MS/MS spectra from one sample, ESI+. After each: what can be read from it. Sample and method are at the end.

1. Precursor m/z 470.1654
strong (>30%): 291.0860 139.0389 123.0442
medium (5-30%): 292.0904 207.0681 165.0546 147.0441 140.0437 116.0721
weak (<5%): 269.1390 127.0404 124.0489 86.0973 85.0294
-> [M+NH4]+ of C21H24O11; a weak lead is Catechin 7-O-glucopyranoside, OCC1OC(Oc2cc(O)c3c(c2)OC(c2ccc(O)c(O)c2)C(O)C3)C(O)C(O)C1O or something close to it. Class: Flavonoids. Confidence 0.53. RT = 92 s.
Chance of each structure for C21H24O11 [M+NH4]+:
  Catechin 7-O-glucopyranoside, OCC1OC(Oc2cc(O)c3c(c2)OC(c2ccc(O)c(O)c2)C(O)C3)C(O)C(O)C1O, p=0.38
  Catechin 3-O-glucose, OCC1OC(OC2Cc3c(O)cc(O)cc3OC2c2ccc(O)c(O)c2)C(O)C(O)C1O, p=0.11
  Catechin-5-O-glucoside, OCC1OC(Oc2cc(O)cc3c2CC(O)C(c2ccc(O)c(O)c2)O3)C(O)C(O)C1O, p=0.10
  Catechin 3'-glucoside, OCC1OC(Oc2cc(C3Oc4cc(O)cc(O)c4CC3O)ccc2O)C(O)C(O)C1O, p=0.04
  Catechin 4'-O-glucopyranoside, OCC1OC(Oc2ccc(C3Oc4cc(O)cc(O)c4CC3O)cc2O)C(O)C(O)C1O, p=0.04
  not listed, p=0.33

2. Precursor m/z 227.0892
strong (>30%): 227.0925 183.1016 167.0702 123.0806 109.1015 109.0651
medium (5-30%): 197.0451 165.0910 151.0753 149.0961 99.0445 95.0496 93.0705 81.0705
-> Small ions: 99.0445 C5H7O2+, 81.0705 C6H9+. RT = 94 s

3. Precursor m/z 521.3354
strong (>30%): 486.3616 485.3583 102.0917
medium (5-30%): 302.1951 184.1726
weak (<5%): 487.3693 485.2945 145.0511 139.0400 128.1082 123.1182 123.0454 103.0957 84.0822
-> Neutral losses: HCl to 485.3583. Small ions: 102.0917 C5H12NO+. RT = 95 s

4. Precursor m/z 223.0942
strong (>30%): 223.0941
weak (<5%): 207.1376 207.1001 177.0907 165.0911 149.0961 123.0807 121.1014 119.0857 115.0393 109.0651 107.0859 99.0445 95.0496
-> Likely formula C10H16O4 ([M+Na]+, ion C10H16NaO4+). Confidence 0.85. RT = 96 s

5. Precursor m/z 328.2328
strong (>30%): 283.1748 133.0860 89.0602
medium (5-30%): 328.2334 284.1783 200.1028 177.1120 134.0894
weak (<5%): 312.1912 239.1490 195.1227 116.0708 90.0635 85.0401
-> Neutral losses: C2H7N to 283.1748. Tentatively CCOCCOCCOCCOCCOCCOCCO (C14H30O7, [M+NH4]+). Class: Organooxygen compounds. Confidence 0.61. RT = 96 s.
Chance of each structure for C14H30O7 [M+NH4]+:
  CCOCCOCCOCCOCCOCCOCCO, p=0.61
  not listed, p=0.39

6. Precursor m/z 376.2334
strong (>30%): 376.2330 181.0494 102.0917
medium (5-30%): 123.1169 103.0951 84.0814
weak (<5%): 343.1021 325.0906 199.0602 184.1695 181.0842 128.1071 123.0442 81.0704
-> Small ions: 123.1169 C9H15+, 102.0917 C5H12NO+, 84.0814 C5H10N+. RT = 98 s

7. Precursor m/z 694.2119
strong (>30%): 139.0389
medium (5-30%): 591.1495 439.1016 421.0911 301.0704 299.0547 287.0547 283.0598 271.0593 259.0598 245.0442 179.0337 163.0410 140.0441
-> Ranked ion formulas (unconfirmed): C35H36NO14+ (score 0.31, explains 93%). RT = 98 s

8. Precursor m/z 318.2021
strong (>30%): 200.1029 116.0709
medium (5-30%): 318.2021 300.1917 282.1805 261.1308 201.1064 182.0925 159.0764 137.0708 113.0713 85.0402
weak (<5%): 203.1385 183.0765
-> Neutral losses: H2O to 300.1917. Tentative composition C14H28N3O5+. Confidence 0.61. RT = 100 s

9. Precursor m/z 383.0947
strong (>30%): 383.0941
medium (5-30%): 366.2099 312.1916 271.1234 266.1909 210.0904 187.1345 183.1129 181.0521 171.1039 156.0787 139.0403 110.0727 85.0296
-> No annotation. RT = 100 s

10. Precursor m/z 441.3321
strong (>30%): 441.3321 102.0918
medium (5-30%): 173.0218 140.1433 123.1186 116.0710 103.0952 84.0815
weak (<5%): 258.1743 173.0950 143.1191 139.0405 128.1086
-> Small ions: 140.1433 C9H18N+, 116.0710 C5H10NO2+, 102.0918 C5H12NO+, 84.0815 C5H10N+. RT = 101 s

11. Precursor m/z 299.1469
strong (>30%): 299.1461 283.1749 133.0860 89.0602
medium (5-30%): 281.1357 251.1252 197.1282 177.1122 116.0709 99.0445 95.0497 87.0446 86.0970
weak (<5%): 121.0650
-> Neutral losses: H2O to 281.1357. Small ions: 116.0709 C5H10NO2+, 99.0445 C5H7O2+, 95.0497 C6H7O+, 89.0602 C4H9O2+, 86.0970 C5H12N+. Commonly read as 89.0602 (polyethylene glycol unit), 86.0970 (leucine or isoleucine immonium), though other structures fit. RT = 101 s

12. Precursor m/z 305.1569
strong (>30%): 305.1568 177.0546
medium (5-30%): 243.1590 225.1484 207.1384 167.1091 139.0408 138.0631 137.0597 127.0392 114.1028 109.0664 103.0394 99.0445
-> The ion is C12H26NaO7+. Another ion of the same compound would help confirm this. RT = 102 s

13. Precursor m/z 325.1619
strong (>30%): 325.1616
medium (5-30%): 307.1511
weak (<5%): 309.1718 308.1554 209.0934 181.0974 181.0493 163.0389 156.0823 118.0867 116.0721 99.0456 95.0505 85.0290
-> Neutral losses: H2O to 307.1511. Small ions: 118.0867 C5H12NO2+, 85.0290 C4H5O2+. RT = 102 s

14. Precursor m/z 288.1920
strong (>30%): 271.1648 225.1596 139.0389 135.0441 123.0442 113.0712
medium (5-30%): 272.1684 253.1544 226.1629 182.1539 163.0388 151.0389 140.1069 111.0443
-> Neutral losses: NH3 to 271.1648, H2O + NH3 to 253.1544. Likely formula C13H25N3O4 ([M+H]+, ion C13H26N3O4+). Class: Carboxylic acids and derivatives. Confidence 0.87. RT = 103 s.
Chance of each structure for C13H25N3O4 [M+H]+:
  Citrulline-C7:0, CCCCCCC(=O)NC(CCCNC(N)=O)C(=O)O (in silico), p=0.10
  not listed, p=0.90

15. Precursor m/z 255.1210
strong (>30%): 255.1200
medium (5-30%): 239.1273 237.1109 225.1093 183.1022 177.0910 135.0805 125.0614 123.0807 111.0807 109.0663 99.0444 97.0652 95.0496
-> Neutral losses: H2O to 237.1109. Tentative composition C11H20NaO5+. Another ion of the same compound would help confirm this. Confidence 0.77. RT = 103 s

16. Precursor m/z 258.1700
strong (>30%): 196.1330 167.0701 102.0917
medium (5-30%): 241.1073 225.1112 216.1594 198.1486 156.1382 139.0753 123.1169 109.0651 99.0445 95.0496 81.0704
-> Neutral losses: C2H2O to 216.1594, C2H4O2 to 198.1486. Tentative composition C13H24NO4+. Confidence 0.82. RT = 103 s

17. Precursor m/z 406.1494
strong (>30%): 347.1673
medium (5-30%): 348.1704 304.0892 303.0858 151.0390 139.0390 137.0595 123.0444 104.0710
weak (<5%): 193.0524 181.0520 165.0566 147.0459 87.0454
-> Tentative composition C20H24NO8+. Much of the strong signal is not assigned to this ion. RT = 103 s

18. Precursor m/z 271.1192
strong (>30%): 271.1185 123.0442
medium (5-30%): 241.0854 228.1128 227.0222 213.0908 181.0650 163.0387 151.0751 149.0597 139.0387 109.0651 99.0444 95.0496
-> Small ions: 109.0651 C7H9O+, 99.0444 C5H7O2+, 95.0496 C6H7O+. Ranked ion formulas (unconfirmed): C14H15N4O2+ (score 0.77, explains 89%). Top candidate: [M+H]+ of C14H14N4O2. RT = 104 s

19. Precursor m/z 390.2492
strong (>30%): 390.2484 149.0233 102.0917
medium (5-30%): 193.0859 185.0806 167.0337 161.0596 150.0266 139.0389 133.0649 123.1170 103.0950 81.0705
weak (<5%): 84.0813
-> Likely formula C19H35NO7 ([M+H]+, ion C19H36NO7+). Confidence 0.78. RT = 104 s.
Chance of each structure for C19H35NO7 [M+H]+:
  CC1(C)CC(OC(=O)CCC(=O)OCCOCCO)CC(C)(C)N1CCO (in silico), p=0.13
  not listed, p=0.87

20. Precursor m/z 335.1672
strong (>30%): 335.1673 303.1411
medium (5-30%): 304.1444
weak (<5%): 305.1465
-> Neutral losses: CH4O to 303.1411. Ranked ion formulas (unconfirmed): C19H27O3S+ (score 0.21, explains 70%). RT = 105 s

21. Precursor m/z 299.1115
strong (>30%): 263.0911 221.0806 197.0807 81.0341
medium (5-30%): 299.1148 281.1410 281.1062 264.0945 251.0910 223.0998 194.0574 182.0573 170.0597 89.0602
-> Neutral losses: 2 H2O to 263.0911. Tentative composition C14H19O7+. This scan alone may not settle the call. Confidence 0.56. RT = 106 s

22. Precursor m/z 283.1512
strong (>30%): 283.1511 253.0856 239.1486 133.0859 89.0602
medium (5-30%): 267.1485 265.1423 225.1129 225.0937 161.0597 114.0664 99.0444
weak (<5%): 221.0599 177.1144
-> Tentative composition C13H24NaO5+. RT = 106 s

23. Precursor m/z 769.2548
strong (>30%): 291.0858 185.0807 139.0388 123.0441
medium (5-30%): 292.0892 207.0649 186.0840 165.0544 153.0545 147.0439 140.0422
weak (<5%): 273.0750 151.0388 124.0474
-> Tentative composition C35H45O19+. Confidence 0.67. RT = 107 s

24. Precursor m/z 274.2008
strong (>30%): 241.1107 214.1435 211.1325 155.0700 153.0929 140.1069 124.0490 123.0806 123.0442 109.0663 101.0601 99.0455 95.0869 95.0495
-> Tentative composition C14H28NO4+. This scan alone may not settle the call. RT = 107 s

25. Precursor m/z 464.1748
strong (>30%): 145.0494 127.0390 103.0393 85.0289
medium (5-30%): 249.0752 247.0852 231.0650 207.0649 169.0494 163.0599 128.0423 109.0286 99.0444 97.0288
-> [M+NH4]+ of C19H26O12; a weak lead is COc1cc(OC2OC(COC(=O)CC(C)(O)CC(=O)O)C(O)C(O)C2O)ccc1O or something close to it. Confidence 0.51. RT = 109 s.
Chance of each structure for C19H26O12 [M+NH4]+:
  COc1cc(OC2OC(COC(=O)CC(C)(O)CC(=O)O)C(O)C(O)C2O)ccc1O, p=0.28
  not listed, p=0.72

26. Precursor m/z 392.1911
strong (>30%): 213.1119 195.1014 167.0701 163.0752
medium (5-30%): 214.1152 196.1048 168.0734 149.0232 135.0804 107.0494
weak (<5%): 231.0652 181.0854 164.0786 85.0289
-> [M+NH4]+ of C17H26O9; a weak lead is Dihydrosyringin, COc1cc(CCCO)cc(OC)c1OC1OC(CO)C(O)C(O)C1O or something close to it. Class: Organooxygen compounds. Confidence 0.62. RT = 109 s.
Chance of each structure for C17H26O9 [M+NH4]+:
  Dihydrosyringin, COc1cc(CCCO)cc(OC)c1OC1OC(CO)C(O)C(O)C1O, p=0.62
  not listed, p=0.38

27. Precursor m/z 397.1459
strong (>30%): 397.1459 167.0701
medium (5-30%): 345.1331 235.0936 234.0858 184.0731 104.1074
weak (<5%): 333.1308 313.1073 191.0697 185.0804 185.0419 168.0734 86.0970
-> Neutral losses: C6H10O5 to 235.0936. [M+Na]+ of C17H26O9; a weak lead is Dihydrosyringin, COc1cc(CCCO)cc(OC)c1OC1OC(CO)C(O)C(O)C1O or something close to it. Confidence 0.51. RT = 109 s.
Chance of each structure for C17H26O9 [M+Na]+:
  Dihydrosyringin, COc1cc(CCCO)cc(OC)c1OC1OC(CO)C(O)C(O)C1O, p=0.41
  not listed, p=0.59

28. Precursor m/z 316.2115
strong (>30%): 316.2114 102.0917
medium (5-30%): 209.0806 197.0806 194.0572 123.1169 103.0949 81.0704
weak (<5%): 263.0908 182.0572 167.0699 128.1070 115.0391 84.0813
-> Likely formula C16H29NO5 ([M+H]+, ion C16H30NO5+). Confidence 0.82. RT = 110 s.
Chance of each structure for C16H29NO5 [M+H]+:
  COC(=O)CCC(=O)OCCN1C(C)(C)CC(O)CC1(C)C, p=0.13
  not listed, p=0.87

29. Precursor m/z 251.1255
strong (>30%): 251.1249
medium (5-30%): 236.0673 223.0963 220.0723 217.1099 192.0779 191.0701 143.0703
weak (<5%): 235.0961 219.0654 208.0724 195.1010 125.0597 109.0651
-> Likely formula C12H20O4 ([M+Na]+, ion C12H20NaO4+). RT = 110 s

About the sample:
Listed for the study as a whole: Homo sapiens, environmental samples
Mass spectrometer: Orbitrap (Q-Exactive)
Study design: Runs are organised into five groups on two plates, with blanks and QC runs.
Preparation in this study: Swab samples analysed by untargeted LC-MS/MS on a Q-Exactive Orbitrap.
Sample: material: swab
